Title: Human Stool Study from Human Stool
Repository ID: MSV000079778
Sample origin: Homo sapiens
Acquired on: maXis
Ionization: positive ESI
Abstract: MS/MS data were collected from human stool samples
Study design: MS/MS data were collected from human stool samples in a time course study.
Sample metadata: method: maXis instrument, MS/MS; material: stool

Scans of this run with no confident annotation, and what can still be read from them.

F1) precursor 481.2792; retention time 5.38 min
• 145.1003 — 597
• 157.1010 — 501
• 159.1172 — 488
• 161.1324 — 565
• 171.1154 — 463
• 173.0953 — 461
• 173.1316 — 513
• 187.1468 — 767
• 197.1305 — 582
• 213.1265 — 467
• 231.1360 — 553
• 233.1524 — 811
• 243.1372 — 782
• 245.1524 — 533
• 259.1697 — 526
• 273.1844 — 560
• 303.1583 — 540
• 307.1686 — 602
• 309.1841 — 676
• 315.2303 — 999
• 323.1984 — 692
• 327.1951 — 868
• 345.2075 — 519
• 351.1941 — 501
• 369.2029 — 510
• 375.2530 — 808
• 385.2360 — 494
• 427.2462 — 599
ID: Best ion formula, uncertain: C26H41O8+. Estimated probability 0.73.
Peak formulas, by exact mass: 145.1003 = C11H13+; 157.1010 = C12H13+; 159.1172 = C12H15+; 161.1324 = C12H17+; 171.1154 = C13H15+; 173.0953 = C12H13O+; 173.1316 = C13H17+; 187.1468 = C14H19+; 213.1265 = C15H17O+; 231.1360 = C15H19O2+; 233.1524 = C15H21O2+; 243.1372 = C16H19O2+; 245.1524 = C16H21O2+; 259.1697 = C17H23O2+; 273.1844 = C18H25O2+; 303.1583 = C18H23O4+; 315.2303 = C21H31O2+; 345.2075 = C21H29O4+; 351.1941 = C23H27O3+; 369.2029 = C23H29O4+; 375.2530 = C23H35O4+; 385.2360 = C24H33O4+ (loss of C2H8O4); 427.2462 = C26H35O5+ (loss of 3 H2O)

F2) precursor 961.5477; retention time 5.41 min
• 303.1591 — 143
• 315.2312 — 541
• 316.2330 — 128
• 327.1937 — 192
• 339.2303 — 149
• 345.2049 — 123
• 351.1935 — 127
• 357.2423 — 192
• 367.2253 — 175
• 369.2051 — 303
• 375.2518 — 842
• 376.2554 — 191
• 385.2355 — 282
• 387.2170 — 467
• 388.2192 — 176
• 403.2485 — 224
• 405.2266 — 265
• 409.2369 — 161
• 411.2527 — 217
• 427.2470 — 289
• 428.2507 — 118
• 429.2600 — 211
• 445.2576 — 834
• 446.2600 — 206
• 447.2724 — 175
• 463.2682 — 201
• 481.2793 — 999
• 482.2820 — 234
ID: Best ion formula, uncertain: C52H81O16+. Estimated probability 0.56.
Peak formulas, by exact mass: 303.1591 = C18H23O4+; 315.2312 = C21H31O2+; 327.1937 = C21H27O3+; 339.2303 = C23H31O2+; 345.2049 = C21H29O4+; 351.1935 = C23H27O3+; 357.2423 = C23H33O3+; 367.2253 = C24H31O3+; 369.2051 = C23H29O4+; 375.2518 = C23H35O4+; 385.2355 = C24H33O4+; 387.2170 = C23H31O5+; 403.2485 = C24H35O5+; 405.2266 = C23H33O6+; 409.2369 = C26H33O4+; 411.2527 = C26H35O4+; 427.2470 = C26H35O5+; 445.2576 = C26H37O6+; 447.2724 = C26H39O6+; 463.2682 = C26H39O7+; 481.2793 = C26H41O8+

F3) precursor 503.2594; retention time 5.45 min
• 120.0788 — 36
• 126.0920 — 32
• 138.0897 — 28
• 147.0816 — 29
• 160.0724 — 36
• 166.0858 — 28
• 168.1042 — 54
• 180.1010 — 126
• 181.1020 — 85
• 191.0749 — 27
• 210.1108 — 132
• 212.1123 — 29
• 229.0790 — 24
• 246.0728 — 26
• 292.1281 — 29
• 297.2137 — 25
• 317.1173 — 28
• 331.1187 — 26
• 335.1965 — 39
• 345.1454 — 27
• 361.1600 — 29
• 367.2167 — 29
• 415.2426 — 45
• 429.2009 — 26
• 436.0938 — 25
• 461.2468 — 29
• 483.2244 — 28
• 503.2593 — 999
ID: Neutral losses: C2H2O to 461.2468. Low-mass fragments fit 126.0920 C7H12NO+. No formula scored well. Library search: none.

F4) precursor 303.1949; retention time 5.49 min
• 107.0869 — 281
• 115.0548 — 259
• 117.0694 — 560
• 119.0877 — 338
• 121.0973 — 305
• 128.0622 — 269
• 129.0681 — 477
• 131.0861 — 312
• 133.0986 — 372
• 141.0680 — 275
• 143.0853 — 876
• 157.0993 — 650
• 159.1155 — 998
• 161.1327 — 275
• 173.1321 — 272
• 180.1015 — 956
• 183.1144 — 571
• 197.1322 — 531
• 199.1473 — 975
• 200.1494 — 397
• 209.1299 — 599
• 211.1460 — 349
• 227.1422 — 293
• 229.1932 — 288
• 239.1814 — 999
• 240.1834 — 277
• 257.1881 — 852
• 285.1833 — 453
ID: Neutral losses: H2O to 285.1833, CH2O2 to 257.1881, C2H2O3 to 229.1932. Low-mass fragments fit 173.1321 C13H17+, 161.1327 C12H17+, 143.0853 C11H11+, 131.0861 C10H11+, 117.0694 C9H9+, 115.0548 C9H7+. No formula scored well. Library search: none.

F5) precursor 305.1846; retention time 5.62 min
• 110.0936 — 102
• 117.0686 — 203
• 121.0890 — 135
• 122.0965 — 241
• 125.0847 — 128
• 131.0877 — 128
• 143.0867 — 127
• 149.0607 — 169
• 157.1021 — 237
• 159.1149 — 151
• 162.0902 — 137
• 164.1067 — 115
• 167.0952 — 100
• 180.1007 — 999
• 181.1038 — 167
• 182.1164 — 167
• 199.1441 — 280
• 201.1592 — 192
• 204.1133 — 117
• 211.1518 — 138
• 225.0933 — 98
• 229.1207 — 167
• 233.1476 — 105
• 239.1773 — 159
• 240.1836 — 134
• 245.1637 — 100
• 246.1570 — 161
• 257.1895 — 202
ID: Neutral losses: C2H4O2 to 245.1637. Low-mass fragments fit 122.0965 C8H12N+. Formula candidates: C17H25N2O3+ (55% of fragment height). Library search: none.

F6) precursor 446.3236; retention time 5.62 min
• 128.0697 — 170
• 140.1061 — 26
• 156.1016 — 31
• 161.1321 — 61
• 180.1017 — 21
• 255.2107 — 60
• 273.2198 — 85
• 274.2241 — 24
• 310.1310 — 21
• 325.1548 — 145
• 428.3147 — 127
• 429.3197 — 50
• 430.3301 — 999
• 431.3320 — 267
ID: Ion formula C27H44NO4+; adduct and structure open.

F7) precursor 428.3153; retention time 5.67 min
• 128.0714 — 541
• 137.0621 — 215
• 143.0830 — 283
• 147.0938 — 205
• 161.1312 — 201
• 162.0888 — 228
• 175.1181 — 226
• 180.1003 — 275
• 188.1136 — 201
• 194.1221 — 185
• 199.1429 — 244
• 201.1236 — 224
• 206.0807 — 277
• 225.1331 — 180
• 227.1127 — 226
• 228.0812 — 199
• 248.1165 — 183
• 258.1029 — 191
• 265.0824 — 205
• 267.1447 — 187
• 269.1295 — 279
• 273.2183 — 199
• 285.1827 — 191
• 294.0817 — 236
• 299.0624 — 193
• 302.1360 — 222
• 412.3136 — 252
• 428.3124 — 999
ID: Best ion formula, uncertain: C27H42NO3+. This ion alone may not settle the call. Much of the strong signal is not assigned to this ion.

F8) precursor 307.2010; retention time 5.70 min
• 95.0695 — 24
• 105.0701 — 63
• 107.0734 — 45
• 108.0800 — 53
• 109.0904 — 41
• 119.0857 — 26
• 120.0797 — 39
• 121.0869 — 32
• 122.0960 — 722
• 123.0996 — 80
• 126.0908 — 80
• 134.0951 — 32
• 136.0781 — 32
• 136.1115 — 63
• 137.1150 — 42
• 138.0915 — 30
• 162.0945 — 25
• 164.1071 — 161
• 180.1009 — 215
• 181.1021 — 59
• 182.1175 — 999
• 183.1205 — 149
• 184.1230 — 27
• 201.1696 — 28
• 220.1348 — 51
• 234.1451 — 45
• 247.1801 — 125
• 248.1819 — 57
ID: Best ion formula, uncertain: C17H27N2O3+. Estimated probability 0.51.
Peak formulas, by exact mass: 105.0701 = C8H9+; 108.0800 = C7H10N+; 122.0960 = C8H12N+; 126.0908 = C7H12NO+; 136.1115 = C9H14N+; 164.1071 = C10H14NO+; 180.1009 = C10H14NO2+; 182.1175 = C10H16NO2+; 247.1801 = C15H23N2O+ (loss of C2H4O2)

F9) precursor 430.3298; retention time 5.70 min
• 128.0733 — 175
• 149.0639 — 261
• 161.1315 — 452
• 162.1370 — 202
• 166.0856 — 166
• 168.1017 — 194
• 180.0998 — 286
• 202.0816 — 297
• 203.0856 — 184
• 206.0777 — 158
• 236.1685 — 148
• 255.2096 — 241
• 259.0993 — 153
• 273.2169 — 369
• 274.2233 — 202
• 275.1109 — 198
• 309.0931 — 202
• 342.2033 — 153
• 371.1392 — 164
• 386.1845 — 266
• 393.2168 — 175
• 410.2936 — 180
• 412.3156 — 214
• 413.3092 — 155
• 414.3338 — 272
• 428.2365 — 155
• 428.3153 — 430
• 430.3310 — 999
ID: Best ion formula, uncertain: C27H44NO3+. Much of the strong signal is not assigned to this ion.

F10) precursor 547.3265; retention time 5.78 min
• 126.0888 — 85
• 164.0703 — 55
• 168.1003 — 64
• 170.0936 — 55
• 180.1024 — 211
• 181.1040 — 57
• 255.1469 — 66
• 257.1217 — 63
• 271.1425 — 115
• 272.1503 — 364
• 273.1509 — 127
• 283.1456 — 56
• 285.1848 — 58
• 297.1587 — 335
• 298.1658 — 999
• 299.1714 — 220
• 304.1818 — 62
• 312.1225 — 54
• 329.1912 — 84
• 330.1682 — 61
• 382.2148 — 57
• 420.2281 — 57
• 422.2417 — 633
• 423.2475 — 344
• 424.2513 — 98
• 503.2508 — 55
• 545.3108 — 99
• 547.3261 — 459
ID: Best ion formula, uncertain: C32H43N4O4+. This scan alone may not settle the call. Estimated probability 0.71.
Peak formulas, by exact mass: 164.0703 = C9H10NO2+; 180.1024 = C10H14NO2+; 255.1469 = C16H19N2O+; 271.1425 = C16H19N2O2+; 272.1503 = C16H20N2O2+•; 285.1848 = C19H25O2+; 297.1587 = C18H21N2O2+; 298.1658 = C18H22N2O2+•; 312.1225 = C18H18NO4+; 329.1912 = C24H25O+; 330.1682 = C19H24NO4+; 382.2148 = C27H28NO+; 420.2281 = C25H30N3O3+; 422.2417 = C25H32N3O3+; 547.3261 = C32H43N4O4+ precursor

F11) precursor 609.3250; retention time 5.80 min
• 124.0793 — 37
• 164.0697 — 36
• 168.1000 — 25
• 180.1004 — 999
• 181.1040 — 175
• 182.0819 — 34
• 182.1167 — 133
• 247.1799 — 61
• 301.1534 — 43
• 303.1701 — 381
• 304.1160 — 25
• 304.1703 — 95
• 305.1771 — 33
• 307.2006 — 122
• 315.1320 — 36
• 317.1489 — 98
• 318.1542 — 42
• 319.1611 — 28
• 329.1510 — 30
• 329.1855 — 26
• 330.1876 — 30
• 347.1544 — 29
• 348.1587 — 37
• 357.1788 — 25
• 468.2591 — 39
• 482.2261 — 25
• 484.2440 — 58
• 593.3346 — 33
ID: C33H45N4O7+; most likely C33H44N4O7 as [M+H]+. No structure assigned. Likely class: Tetrapyrroles and derivatives. Estimated probability 0.82.
Peak formulas, by exact mass: 182.1167 = C10H16NO2+; 247.1799 = C15H23N2O+; 301.1534 = C17H21N2O3+; 303.1701 = C17H23N2O3+; 304.1703 = C21H22NO+; 307.2006 = C17H27N2O3+; 317.1489 = C17H21N2O4+
Structure candidates for C33H44N4O7 [M+H]+, most likely first: 30% CCC1=C(C)C(Cc2[nH]c(Cc3[nH]c(CC4NC(=O)C(C)=C4CCO)c(C)c3CCC(=O)O)c(CCC(=O)O)c2C)NC1=O; 4% CC=C1C(=O)NC(Cc2[nH]c(Cc3[nH]c(=CC4NC(=O)C(C)C4CC)c(=CO)c3CCC(=O)O)c(CCC(=O)O)c2C)C1C; 4% CCC1C(=O)NC(Cc2[nH]c(Cc3[nH]c(C=C4NC(=O)C(C)C4CC)c(C)c3CCC(=O)O)c(CCC(=O)O)c2C)C1=CO; 62% other

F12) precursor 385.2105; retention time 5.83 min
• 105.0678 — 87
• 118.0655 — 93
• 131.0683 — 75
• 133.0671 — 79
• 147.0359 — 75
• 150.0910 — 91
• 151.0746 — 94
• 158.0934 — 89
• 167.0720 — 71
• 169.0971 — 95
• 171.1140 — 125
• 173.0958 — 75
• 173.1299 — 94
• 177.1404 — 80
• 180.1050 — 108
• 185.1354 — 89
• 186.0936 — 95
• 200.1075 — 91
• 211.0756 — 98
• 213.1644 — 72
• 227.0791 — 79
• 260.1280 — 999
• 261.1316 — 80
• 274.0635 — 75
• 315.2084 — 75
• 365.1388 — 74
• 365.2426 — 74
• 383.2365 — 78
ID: Best ion formula, uncertain: C22H29N2O4+. This scan alone may not settle the call. Estimated probability 0.78.
Peak formulas, by exact mass: 118.0655 = C8H8N+; 150.0910 = C9H12NO+; 151.0746 = C9H11O2+; 169.0971 = C8H13N2O2+; 173.0958 = C12H13O+; 200.1075 = C13H14NO+; 211.0756 = C14H11O2+; 213.1644 = C16H21+; 260.1280 = C15H18NO3+; 315.2084 = C19H27N2O2+ (loss of C3H2O2)

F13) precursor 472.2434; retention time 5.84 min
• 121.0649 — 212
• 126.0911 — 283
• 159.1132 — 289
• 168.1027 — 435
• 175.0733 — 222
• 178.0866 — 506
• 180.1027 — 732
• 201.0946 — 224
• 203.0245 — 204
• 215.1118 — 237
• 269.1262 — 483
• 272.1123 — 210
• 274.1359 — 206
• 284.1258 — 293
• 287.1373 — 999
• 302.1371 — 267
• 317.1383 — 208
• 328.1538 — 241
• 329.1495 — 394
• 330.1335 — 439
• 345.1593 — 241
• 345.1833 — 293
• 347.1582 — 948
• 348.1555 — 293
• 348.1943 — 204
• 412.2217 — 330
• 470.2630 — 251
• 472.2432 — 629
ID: Best ion formula, uncertain: C25H34N3O6+. Estimated probability 0.53.
Peak formulas, by exact mass: 121.0649 = C8H9O+; 126.0911 = C7H12NO+; 159.1132 = C7H15N2O2+; 168.1027 = C9H14NO2+; 175.0733 = C9H9N3O+•; 178.0866 = C10H12NO2+; 180.1027 = C10H14NO2+; 269.1262 = C16H17N2O2+; 272.1123 = C12H18NO6+; 274.1359 = C20H18O+•; 284.1258 = C17H18NO3+; 287.1373 = C16H19N2O3+; 302.1371 = C17H20NO4+; 317.1383 = C18H21O5+; 328.1538 = C19H22NO4+; 329.1495 = C18H21N2O4+; 330.1335 = C18H20NO5+; 345.1593 = C22H21N2O2+; 345.1833 = C24H25O2+; 347.1582 = C18H23N2O5+; 348.1555 = C17H22N3O5+; 348.1943 = C23H26NO2+; 412.2217 = C23H30N3O4+ (loss of C2H4O2); 472.2432 = C25H34N3O6+ precursor

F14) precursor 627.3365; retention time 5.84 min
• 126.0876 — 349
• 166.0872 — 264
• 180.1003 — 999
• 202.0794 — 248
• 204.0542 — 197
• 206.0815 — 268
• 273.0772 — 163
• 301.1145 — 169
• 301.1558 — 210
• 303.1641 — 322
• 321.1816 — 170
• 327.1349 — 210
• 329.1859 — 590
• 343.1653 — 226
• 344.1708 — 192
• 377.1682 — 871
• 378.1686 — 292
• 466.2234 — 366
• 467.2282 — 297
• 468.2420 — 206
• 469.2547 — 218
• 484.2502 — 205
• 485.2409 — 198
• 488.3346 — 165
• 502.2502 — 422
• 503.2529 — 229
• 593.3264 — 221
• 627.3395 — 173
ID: C33H47N4O8+; most likely C33H46N4O8 as [M+H]+. No structure assigned. This scan alone may not settle the call. Estimated probability 0.76.
Peak formulas, by exact mass: 206.0815 = C11H12NO3+; 301.1145 = C11H17N4O6+; 303.1641 = C12H23N4O5+; 321.1816 = C17H25N2O4+; 329.1859 = C19H25N2O3+; 343.1653 = C19H23N2O4+; 344.1708 = C16H26NO7+; 466.2234 = C27H32NO6+; 467.2282 = C25H31N4O5+; 468.2420 = C30H32N2O3+•; 484.2502 = C31H34NO4+; 502.2502 = C26H36N3O7+; 503.2529 = C30H35N2O5+; 627.3395 = C33H47N4O8+ precursor

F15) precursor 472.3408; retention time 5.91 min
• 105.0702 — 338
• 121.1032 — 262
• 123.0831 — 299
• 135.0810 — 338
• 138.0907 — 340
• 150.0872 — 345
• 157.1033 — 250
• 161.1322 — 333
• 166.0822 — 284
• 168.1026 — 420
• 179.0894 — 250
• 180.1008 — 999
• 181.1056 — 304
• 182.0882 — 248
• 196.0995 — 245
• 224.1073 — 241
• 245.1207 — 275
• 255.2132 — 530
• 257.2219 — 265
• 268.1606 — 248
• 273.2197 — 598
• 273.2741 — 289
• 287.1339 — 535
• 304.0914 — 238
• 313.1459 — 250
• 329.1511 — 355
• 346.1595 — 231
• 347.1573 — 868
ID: Best ion formula, uncertain: C29H46NO4+. This scan alone may not settle the call. Much of the strong signal is not assigned to this ion.

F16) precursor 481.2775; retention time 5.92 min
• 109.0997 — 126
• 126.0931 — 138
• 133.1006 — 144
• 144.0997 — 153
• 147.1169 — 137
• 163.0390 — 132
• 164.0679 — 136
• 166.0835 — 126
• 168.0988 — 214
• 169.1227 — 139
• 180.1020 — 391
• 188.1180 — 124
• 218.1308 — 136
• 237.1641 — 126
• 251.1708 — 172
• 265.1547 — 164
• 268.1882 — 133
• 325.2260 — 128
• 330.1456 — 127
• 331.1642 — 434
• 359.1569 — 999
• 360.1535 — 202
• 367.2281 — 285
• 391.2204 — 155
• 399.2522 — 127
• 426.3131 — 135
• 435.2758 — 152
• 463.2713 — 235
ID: Low-mass fragments fit 169.1227 C10H17O2+, 147.1169 C11H15+, 133.1006 C10H13+. No formula scored well. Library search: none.

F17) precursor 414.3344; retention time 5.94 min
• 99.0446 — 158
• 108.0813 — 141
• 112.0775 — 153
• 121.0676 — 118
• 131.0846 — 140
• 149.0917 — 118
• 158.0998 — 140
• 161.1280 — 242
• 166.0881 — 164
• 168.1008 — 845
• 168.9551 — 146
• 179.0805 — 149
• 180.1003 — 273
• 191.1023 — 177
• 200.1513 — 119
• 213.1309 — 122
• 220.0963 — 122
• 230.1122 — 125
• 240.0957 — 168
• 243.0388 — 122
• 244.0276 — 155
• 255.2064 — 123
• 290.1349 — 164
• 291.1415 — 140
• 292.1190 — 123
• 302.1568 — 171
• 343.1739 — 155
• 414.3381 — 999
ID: Best ion formula, uncertain: C27H44NO2+. This scan alone may not settle the call. Much of the strong signal is not assigned to this ion.

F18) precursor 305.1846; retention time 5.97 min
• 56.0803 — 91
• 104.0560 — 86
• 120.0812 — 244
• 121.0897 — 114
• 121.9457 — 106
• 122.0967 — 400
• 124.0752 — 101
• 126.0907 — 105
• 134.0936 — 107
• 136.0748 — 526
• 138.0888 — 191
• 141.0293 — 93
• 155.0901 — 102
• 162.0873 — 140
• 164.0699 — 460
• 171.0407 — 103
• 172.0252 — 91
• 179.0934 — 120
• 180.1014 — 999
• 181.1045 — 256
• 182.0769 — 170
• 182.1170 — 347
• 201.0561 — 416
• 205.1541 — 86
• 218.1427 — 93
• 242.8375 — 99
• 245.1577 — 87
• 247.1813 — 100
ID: Best ion formula, uncertain: C17H25N2O3+. May be an in-source fragment. Estimated probability 0.62.
Peak formulas, by exact mass: 120.0812 = C8H10N+; 122.0967 = C8H12N+; 124.0752 = C7H10NO+; 126.0907 = C7H12NO+; 136.0748 = C8H10NO+; 141.0293 = C5H5N2O3+; 164.0699 = C9H10NO2+; 179.0934 = C10H13NO2+•; 180.1014 = C10H14NO2+; 182.1170 = C10H16NO2+; 205.1541 = C9H21N2O3+; 247.1813 = C15H23N2O+ (loss of C2H2O2)

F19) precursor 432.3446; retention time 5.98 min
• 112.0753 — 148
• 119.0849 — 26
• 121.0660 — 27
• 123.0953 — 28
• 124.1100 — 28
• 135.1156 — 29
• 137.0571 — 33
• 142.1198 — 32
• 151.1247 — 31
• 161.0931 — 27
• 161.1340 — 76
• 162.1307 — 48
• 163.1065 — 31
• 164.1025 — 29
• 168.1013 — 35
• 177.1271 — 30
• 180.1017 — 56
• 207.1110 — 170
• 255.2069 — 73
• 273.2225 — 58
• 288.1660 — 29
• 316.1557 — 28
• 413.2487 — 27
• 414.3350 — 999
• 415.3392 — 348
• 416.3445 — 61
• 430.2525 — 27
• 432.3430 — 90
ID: Ion formula C27H46NO3+; adduct and structure open. This scan alone may not settle the call. Estimated probability 0.92.
Peak formulas, by exact mass: 112.0753 = C6H10NO+; 180.1017 = C10H14NO2+; 273.2225 = C19H29O+; 414.3350 = C27H44NO2+ (loss of H2O); 432.3430 = C27H46NO3+ precursor
